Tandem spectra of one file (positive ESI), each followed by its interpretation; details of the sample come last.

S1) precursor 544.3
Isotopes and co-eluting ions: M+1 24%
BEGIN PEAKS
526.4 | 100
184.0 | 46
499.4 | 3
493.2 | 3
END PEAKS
Ion formula probably C28H51NO7P+. The call may need more than this one scan. Elutes at 5079 s. CE 35.

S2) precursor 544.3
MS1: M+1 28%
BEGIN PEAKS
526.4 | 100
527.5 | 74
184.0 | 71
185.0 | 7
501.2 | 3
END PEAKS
Ion formula probably C28H51NO7P+. The call may need more than this one scan. Elutes at 5095 s. CE 35.

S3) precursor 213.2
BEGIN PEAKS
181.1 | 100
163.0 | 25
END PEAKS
Ion formula probably C13H25O2+. The call may need more than this one scan. Elutes at 5075 s. CE 35.

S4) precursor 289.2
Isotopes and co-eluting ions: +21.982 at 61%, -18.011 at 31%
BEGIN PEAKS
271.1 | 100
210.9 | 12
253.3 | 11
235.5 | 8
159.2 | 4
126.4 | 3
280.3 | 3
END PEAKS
Ion formula probably C16H33O4+. The call may need more than this one scan. Elutes at 5098 s. CE 35.

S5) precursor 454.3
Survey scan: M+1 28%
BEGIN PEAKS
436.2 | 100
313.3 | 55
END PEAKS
Ion formula probably C21H45NO7P+. The call may need more than this one scan. Elutes at 5107 s. CE 35.

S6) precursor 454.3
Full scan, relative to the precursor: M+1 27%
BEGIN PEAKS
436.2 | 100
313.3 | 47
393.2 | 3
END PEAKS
Ion formula probably C21H45NO7P+. The call may need more than this one scan. Elutes at 5108 s. CE 35.

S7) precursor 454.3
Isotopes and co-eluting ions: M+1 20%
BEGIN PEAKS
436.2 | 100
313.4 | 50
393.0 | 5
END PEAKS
Ion formula probably C21H45NO7P+. The call may need more than this one scan. Elutes at 5111 s. CE 35.

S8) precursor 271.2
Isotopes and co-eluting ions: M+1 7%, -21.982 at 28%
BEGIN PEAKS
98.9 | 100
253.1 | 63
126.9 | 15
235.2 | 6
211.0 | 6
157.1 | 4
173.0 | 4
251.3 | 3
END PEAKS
Ion formula probably C15H27O4+. The call may need more than this one scan. Elutes at 5105 s. CE 35.

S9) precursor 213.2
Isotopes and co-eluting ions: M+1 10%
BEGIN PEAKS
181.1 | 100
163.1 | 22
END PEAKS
Ion formula probably C13H25O2+. The call may need more than this one scan. Elutes at 5103 s. CE 35.

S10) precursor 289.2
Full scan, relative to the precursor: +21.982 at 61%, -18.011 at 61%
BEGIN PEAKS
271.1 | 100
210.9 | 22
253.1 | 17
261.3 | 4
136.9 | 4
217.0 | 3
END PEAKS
Ion formula probably C16H33O4+. The call may need more than this one scan. Elutes at 5101 s. CE 35.

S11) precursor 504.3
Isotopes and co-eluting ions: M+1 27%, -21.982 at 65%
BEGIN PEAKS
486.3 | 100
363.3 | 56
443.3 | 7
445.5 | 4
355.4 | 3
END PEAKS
Ion formula probably C25H47NO7P+. The call may need more than this one scan. Elutes at 5090 s. CE 35.

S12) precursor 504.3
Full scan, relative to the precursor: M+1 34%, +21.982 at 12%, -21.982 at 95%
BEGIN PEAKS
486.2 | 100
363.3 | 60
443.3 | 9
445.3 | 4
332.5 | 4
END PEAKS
Ion formula probably C25H47NO7P+. The call may need more than this one scan. Elutes at 5092 s. CE 35.

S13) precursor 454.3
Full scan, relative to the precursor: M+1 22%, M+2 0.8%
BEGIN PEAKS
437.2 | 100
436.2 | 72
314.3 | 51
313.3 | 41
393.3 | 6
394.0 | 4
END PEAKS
Ion formula probably C21H45NO7P+. The call may need more than this one scan. Elutes at 5113 s. CE 35.

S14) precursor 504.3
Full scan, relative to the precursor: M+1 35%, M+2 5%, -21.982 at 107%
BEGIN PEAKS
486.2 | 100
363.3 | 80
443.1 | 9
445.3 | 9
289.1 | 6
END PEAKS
Ion formula probably C25H47NO7P+. The call may need more than this one scan. Elutes at 5094 s. CE 35.

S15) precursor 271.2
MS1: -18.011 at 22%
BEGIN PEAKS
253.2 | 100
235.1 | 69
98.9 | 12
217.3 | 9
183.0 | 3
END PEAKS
Ion formula probably C16H31O3+. The call may need more than this one scan. Elutes at 5071 s. CE 35.

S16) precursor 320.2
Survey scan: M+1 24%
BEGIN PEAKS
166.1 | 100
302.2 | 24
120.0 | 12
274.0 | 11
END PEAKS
Ion formula probably C19H30NO3+. The call may need more than this one scan. Elutes at 5080 s. CE 35.

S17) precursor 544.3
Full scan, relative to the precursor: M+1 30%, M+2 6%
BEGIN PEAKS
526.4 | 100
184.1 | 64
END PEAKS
Ion formula probably C28H51NO7P+. The call may need more than this one scan. Elutes at 5103 s. CE 35.

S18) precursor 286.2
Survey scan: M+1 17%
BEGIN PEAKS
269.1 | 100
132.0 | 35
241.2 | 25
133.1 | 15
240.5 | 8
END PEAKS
Ion formula probably C16H32NO3+. The call may need more than this one scan. Elutes at 5072 s. CE 35.

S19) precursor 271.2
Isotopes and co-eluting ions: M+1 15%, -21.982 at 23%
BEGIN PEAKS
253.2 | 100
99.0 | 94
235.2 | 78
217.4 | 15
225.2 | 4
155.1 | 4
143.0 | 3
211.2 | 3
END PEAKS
Ion formula probably C15H27O4+. The call may need more than this one scan. Elutes at 5080 s. CE 35.

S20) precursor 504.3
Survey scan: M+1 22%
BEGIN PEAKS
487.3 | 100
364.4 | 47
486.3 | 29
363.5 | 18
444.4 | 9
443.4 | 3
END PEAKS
Ion formula probably C25H47NO7P+. The call may need more than this one scan. Elutes at 5072 s. CE 35.

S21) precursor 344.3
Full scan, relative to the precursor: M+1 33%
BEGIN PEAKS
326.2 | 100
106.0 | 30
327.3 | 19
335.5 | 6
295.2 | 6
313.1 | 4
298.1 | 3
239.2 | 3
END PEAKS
Ion formula probably C19H38NO4+. The call may need more than this one scan. Elutes at 5081 s. CE 35.

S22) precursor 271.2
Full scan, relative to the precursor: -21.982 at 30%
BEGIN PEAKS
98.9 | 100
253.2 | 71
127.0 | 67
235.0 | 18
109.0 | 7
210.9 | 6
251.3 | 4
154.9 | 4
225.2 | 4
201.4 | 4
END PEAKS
Ion formula probably C15H27O4+. The call may need more than this one scan. Elutes at 5109 s. CE 35.

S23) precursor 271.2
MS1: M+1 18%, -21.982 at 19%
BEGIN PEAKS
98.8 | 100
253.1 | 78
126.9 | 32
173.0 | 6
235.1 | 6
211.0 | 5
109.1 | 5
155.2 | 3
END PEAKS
Ion formula probably C15H27O4+. The call may need more than this one scan. Elutes at 5107 s. CE 35.

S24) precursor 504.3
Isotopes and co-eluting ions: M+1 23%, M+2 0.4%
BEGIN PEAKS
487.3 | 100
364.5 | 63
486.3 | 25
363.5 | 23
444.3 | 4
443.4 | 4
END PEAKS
Ion formula probably C25H47NO7P+. The call may need more than this one scan. Elutes at 5074 s. CE 35.

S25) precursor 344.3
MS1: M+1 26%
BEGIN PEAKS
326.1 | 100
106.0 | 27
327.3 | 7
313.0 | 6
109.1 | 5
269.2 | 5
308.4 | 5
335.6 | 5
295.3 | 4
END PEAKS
Ion formula probably C19H38NO4+. The call may need more than this one scan. Elutes at 5109 s. CE 35.

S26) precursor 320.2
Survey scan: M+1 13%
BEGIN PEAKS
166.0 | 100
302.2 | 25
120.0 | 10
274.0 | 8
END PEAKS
Ion formula probably C19H30NO3+. The call may need more than this one scan. Elutes at 5083 s. CE 35.

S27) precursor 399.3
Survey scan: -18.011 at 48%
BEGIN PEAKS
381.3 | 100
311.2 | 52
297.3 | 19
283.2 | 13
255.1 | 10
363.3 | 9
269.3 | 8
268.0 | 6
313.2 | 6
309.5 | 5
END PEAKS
Ion formula probably C25H35O4+. The call may need more than this one scan. Elutes at 5099 s. CE 35.

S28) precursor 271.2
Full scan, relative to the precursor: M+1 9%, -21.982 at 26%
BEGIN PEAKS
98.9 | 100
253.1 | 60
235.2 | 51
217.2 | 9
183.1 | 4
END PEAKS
Ion formula probably C15H27O4+. The call may need more than this one scan. Elutes at 5082 s. CE 35.

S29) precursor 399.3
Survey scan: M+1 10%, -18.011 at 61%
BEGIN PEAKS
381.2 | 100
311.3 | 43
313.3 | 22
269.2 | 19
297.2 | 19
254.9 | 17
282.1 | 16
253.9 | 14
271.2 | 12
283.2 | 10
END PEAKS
Ion formula probably C25H35O4+. The call may need more than this one scan. Elutes at 5095 s. CE 35.

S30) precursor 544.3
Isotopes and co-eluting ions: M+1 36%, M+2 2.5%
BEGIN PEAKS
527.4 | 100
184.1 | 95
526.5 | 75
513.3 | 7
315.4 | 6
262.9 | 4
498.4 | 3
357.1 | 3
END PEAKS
Ion formula probably C28H51NO7P+. The call may need more than this one scan. Elutes at 5093 s. CE 35.

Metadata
Listed for the study as a whole: food metagenome, blank sample
Instrument: LTQ-FT (Thermo Fisher Scientific)
Sample: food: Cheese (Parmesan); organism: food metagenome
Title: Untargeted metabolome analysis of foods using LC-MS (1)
